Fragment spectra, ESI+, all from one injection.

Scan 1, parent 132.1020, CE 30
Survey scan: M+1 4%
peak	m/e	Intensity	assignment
1	86.0965	100	C5H12N+
2	132.1022	36	precursor
3	114.0915	10	C6H12NO+
4	69.0701	5	C5H9+
5	70.0654	5	C4H8N+
6	96.0812	4	C6H10N+
7	101.0599	3
8	71.0491	3
Best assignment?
[M+H]+ of C6H13NO2; a weak lead is Isoleucine, CCC(C)C(N)C(=O)O or something close to it. Likely class: Carboxylic acids and derivatives. It comes off at 435 s.
Ranked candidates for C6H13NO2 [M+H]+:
Isoleucine, CCC(C)C(N)C(=O)O 52%
Leucine, CC(C)CC(N)C(=O)O 9%
Norleucine, CCCCC(N)C(=O)O 3%
not listed 36%

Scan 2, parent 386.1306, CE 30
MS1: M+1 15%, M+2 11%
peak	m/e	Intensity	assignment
1	83.0731	100
2	156.0843	63	C8H14NS+
3	224.0775	49	C8H18NO2S2+
4	206.1543	18	C13H20NO+
5	61.0110	16	C2H5S+
6	96.0808	13	C6H10N+
7	82.0652	9	C5H8N+
8	110.0963	9	C7H12N+
9	108.0806	8	C7H10N+
10	85.0284	6	C4H5O2+
11	157.0918	6
12	174.0948	3
13	218.0753	2
14	386.1256	2
15	142.0683	2
16	69.0338	1
Best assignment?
C14H28NO7S2+; most likely C14H27NO7S2 as [M+H]+. No structure assigned. Likely class: Organooxygen compounds. It comes off at 435 s.
Ranked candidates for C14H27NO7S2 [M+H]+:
CS(=O)CCCCCCC(=NO)SC1OC(CO)C(O)C(O)C1O 16%
CSCCCCCCC(=NO)S(=O)C1OC(CO)C(O)C(O)C1O (in silico) 4%
not listed 80%

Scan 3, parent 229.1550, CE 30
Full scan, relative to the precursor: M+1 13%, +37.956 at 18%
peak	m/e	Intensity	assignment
1	229.1548	100	precursor
2	142.0864	8	C7H12NO2+
3	70.0653	3	C4H8N+ pyrrolinium (proline/pyrrolidine immonium)
4	60.0810	2	C3H10N+ protonated trimethylamine
5	124.0758	1	C7H10NO+
6	170.0811	1	C8H12NO3+
7	58.0655	1	C3H8N+
Which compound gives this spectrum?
Likely Tmap, CC(C(=O)N1CCCC1C(=O)[O-])[N+](C)(C)C (C11H21N2O3, [M]+). Likely class: Carboxylic acids and derivatives. It comes off at 437 s.
Ranked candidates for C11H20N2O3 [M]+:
Tmap, CC(C(=O)N1CCCC1C(=O)[O-])[N+](C)(C)C 71%
not listed 29%

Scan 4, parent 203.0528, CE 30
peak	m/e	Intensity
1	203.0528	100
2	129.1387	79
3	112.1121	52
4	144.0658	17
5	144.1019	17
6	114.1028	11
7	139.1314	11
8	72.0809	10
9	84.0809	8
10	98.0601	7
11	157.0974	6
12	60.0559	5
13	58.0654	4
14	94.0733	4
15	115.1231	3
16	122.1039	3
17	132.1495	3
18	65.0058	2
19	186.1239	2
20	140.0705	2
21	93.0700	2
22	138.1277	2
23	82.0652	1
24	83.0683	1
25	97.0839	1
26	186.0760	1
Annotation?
Small ions: 98.0601 C5H8NO+. The spectrum may be mixed. It comes off at 437 s.

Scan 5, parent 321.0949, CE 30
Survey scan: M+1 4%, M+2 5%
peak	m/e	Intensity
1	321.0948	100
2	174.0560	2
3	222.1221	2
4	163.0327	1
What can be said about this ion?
Ion formula probably C11H22KO8+. This ion alone may not settle the call. It comes off at 440 s.

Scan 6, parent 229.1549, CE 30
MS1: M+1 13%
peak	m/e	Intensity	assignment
1	229.1549	100	precursor
2	142.0864	8	C7H12NO2+
3	70.0653	3	C4H8N+ pyrrolinium (proline/pyrrolidine immonium)
4	60.0811	2	C3H10N+ protonated trimethylamine
5	170.0811	1	C8H12NO3+
6	124.0756	1	C7H10NO+
7	58.0654	1	C3H8N+
What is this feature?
Likely Tmap, CC(C(=O)N1CCCC1C(=O)[O-])[N+](C)(C)C (C11H21N2O3, [M]+). Likely class: Carboxylic acids and derivatives. It comes off at 440 s.
Ranked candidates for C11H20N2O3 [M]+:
Tmap, CC(C(=O)N1CCCC1C(=O)[O-])[N+](C)(C)C 71%
not listed 29%

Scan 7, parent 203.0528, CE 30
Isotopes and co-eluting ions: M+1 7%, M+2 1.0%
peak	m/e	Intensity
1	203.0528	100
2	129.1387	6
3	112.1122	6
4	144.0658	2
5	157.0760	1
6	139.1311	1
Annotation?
Ion formula probably C6H12NaO6+. A better scan would help confirm this. It comes off at 441 s.

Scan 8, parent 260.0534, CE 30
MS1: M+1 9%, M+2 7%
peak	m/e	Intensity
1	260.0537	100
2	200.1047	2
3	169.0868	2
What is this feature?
Ion formula probably C6H15NO8P+. A better scan would help confirm this. It comes off at 441 s.

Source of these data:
Species: Arabidopsis thaliana
Instrument: Thermo Q Exactive HF hybrid Orbitrap
This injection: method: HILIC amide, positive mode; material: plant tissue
Dataset: Arabidopsis Nit1 knockout metabolomics
